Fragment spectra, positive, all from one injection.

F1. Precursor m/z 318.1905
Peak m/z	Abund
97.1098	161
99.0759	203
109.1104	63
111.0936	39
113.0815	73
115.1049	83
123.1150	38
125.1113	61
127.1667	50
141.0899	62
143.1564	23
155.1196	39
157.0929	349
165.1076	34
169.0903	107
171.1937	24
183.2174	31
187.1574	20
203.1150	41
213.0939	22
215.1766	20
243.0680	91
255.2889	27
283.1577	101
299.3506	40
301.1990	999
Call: Ion formula C15H28NO6+; adduct and structure open. A better scan would help confirm this. Much of the strong signal is not assigned to this ion. RT = 445 s

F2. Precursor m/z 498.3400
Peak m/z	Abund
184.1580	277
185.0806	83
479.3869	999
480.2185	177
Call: Ion formula probably C27H48NO7+. A better scan would help confirm this. Much of the strong signal is not assigned to this ion. RT = 451 s

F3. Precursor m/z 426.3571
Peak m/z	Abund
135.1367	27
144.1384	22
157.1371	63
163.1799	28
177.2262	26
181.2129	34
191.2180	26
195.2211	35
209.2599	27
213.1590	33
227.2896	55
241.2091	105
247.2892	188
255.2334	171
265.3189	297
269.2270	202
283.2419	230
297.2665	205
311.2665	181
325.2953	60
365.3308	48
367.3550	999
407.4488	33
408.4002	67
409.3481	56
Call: Ion formula probably C25H48NO4+. A better scan would help confirm this. RT = 448 s

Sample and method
Acquired on: LTQ Velos ETD
Sample: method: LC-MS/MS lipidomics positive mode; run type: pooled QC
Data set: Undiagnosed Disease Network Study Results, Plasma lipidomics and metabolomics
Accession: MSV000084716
